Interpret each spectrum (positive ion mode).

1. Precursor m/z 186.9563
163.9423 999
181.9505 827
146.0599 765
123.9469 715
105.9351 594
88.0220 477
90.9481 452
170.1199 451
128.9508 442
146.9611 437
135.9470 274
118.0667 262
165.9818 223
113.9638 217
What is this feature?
Likely inorganic or metal-containing ion. (p = 0.80). RT = 1.3 min

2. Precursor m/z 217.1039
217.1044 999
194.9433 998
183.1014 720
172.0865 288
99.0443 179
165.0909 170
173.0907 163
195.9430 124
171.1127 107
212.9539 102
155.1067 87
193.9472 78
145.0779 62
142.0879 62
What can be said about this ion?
Likely inorganic or metal-containing ion. A better scan would help confirm this. (p = 0.78). RT = 1.3 min

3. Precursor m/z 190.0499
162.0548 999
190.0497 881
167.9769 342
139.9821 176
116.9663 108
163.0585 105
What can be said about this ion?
[M+H]+ of C10H7NO3, probably Kynurenic acid, O=C(O)c1cc(=O)c2ccccc2[nH]1. Class: Quinolines and derivatives. (p = 0.77). RT = 1.2 min.
Possible structures for C10H7NO3 [M+H]+ (probability): Kynurenic acid, O=C(O)c1cc(=O)c2ccccc2[nH]1 (77%); other (23%)
Assigned peaks: 162.0548: C9H8NO2+ loss of CO; 190.0497: precursor

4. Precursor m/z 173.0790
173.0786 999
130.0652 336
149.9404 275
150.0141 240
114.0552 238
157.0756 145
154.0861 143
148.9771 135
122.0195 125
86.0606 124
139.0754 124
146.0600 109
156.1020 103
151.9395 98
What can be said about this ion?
Tentative composition C6H14NaO4+. The call may need more than this one scan. Some main peaks are unassigned, so the spectrum may be mixed. RT = 1.2 min

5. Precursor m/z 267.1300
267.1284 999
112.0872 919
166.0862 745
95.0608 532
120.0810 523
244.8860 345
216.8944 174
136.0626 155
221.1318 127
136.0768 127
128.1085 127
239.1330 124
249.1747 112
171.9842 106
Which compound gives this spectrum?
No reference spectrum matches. No formula scored well. Fragments with one fitting formula: 136.0768 C8H10NO+, 95.0608 C5H7N2+. RT = 0.9 min

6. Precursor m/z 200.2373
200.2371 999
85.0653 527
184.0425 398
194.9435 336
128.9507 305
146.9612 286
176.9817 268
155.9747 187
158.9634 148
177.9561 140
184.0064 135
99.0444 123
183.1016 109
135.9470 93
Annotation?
Tentative composition C13H30N+. Some main peaks are unassigned, so the spectrum may be mixed. RT = 1.2 min

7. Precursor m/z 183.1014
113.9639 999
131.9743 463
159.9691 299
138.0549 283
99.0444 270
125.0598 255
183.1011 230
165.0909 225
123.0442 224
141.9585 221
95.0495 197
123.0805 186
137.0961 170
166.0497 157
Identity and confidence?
Likely formula C10H14O3 ([M+H]+, ion C10H15O3+). Some main peaks are unassigned, so the spectrum may be mixed. RT = 1.3 min

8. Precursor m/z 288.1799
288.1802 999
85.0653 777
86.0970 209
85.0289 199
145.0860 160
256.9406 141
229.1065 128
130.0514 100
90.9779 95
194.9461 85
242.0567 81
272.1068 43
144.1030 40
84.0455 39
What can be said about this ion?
Tentative composition C14H26NO5+. (p = 0.60). RT = 1.3 min.
Assigned peaks: 84.0455: C4H6NO+; 85.0289: C4H5O2+; 85.0653: C5H9O+; 86.0970: C5H12N+; 144.1030: C7H14NO2+; 229.1065: C11H17O5+ loss of C3H9N; 288.1802: precursor

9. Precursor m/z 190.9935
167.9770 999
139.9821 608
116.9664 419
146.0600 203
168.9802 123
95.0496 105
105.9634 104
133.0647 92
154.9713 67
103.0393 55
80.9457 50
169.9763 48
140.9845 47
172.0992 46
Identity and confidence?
Likely inorganic or metal-containing ion. (p = 0.80). RT = 0.9 min

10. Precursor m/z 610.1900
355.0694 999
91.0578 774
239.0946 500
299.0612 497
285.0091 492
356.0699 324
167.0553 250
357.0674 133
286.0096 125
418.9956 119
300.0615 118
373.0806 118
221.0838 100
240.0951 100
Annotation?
Likely siloxane background ion. (p = 0.95). RT = 1.0 min

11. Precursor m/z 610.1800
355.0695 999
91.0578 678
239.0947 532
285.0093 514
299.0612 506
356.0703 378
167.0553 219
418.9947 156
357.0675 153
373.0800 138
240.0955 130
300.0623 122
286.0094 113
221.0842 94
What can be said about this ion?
Likely siloxane background ion. (p = 0.95). RT = 0.9 min

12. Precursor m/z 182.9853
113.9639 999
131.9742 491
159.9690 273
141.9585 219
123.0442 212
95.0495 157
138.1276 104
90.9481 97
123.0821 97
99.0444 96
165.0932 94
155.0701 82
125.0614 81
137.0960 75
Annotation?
Reads as iron adduct ion (FeC5H7N2O2+). A better scan would help confirm this. (p = 0.76). RT = 1.2 min

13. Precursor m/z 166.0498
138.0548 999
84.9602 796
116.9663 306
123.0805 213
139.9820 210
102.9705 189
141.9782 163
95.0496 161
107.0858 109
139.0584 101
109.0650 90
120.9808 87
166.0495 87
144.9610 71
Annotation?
Tentative composition C8H8NO3+. Some main peaks are unassigned, so the spectrum may be mixed. RT = 1.2 min

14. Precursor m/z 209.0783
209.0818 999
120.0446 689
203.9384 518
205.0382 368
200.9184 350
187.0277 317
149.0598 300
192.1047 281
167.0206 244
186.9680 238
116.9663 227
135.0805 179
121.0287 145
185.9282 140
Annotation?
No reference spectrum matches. No formula scored well. RT = 0.9 min

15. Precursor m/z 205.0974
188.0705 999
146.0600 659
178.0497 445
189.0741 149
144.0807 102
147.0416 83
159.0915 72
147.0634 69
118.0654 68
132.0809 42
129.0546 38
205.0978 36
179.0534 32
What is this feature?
[M+H]+ of C11H12N2O2, probably Tryptophan, NC(Cc1c[nH]c2ccccc12)C(=O)O. Class: Indoles and derivatives. (p = 0.82). RT = 1.0 min.
Possible structures for C11H12N2O2 [M+H]+ (probability): Tryptophan, NC(Cc1c[nH]c2ccccc12)C(=O)O (82%); other (18%)
Assigned peaks: 118.0654: C8H8N+ from *c1c[nH]c2ccccc12; 132.0809: C9H10N+ from *Cc1c[nH]c2ccccc12; 144.0807: C10H10N+ loss of CH3NO2; 146.0600: C9H8NO+ loss of C2H5NO; 159.0915: C10H11N2+ tryptophan immonium; 188.0705: C11H10NO2+ loss of NH3; 205.0978: precursor

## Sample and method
Source given for the study: Homo sapiens
Mass spectrometer: Q Exactive
Study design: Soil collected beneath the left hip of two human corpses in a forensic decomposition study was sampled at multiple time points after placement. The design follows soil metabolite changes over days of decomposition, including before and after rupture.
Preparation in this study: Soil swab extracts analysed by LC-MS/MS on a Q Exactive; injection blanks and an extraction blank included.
Time: 10 days since placement
Treatment: corpse decomposition
Health: post rupture
Material: soil beneath corpse left hip
Setting: pine forest
Title: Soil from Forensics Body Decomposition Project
Tags: Corpse, Swab, Decomposition
